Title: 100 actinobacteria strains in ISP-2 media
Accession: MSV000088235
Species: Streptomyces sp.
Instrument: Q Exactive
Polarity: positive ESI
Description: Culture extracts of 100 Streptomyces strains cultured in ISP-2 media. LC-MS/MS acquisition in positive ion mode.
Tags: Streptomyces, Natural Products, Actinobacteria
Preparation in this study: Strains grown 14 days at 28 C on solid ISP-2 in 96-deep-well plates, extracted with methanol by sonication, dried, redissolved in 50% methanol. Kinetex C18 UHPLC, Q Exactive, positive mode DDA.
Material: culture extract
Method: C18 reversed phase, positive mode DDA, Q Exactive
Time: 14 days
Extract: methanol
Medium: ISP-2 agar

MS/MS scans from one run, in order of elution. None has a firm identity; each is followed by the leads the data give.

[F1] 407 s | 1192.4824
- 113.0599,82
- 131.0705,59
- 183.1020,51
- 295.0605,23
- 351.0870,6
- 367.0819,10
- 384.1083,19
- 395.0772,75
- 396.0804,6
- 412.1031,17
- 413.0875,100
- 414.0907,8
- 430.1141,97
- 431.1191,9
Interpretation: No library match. Formula: undetermined. Low-mass fragments fit 131.0705 C6H11O3+, 113.0599 C6H9O2+.

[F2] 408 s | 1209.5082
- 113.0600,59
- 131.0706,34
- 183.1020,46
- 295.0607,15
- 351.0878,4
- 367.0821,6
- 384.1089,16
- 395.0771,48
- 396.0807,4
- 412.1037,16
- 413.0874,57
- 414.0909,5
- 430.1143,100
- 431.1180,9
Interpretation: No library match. Formula: undetermined. Low-mass fragments fit 131.0706 C6H11O3+, 113.0600 C6H9O2+.

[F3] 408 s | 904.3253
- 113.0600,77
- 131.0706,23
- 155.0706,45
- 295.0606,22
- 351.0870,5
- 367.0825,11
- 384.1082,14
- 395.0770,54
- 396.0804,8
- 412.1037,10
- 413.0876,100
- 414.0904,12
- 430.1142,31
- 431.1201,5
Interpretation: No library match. Formula: undetermined. Low-mass fragments fit 155.0706 C8H11O3+, 131.0706 C6H11O3+, 113.0600 C6H9O2+.

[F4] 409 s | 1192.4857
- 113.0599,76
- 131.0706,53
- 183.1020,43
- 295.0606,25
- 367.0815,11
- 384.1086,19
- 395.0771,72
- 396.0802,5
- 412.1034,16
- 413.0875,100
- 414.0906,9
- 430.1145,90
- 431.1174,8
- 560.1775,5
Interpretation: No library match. Formula: undetermined. Low-mass fragments fit 131.0706 C6H11O3+, 113.0599 C6H9O2+.

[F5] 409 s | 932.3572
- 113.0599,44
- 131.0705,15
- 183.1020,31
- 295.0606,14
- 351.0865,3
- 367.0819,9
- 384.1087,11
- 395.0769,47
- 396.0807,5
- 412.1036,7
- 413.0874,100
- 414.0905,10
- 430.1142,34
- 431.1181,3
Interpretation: Best ion formula, uncertain: C45H58NO20+.
Fragment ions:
113.0599: C6H9O2+
131.0705: C6H11O3+
183.1020: C10H15O3+
295.0606: C17H11O5+
367.0819: C20H15O7+
384.1087: C20H18NO7+
395.0769: C21H15O8+
412.1036: C21H18NO8+
413.0874: C21H17O9+
430.1142: C21H20NO9+

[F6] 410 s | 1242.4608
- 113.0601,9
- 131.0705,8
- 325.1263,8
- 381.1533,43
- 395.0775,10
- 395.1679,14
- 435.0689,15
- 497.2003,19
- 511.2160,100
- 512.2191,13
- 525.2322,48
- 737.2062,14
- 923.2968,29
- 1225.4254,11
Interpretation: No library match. Formula: undetermined. Low-mass fragments fit 131.0705 C6H11O3+, 113.0601 C6H9O2+.

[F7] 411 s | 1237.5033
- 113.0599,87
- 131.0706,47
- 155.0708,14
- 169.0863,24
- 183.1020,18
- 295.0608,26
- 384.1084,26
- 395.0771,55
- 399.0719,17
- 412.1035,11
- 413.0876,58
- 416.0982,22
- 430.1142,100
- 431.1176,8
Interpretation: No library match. Formula: undetermined. Low-mass fragments fit 155.0708 C8H11O3+, 131.0706 C6H11O3+, 113.0599 C6H9O2+.

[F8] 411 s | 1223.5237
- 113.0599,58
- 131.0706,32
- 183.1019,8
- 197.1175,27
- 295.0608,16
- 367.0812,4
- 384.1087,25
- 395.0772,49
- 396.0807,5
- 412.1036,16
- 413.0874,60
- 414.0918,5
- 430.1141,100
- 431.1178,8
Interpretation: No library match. Formula: undetermined. Low-mass fragments fit 131.0706 C6H11O3+, 113.0599 C6H9O2+.
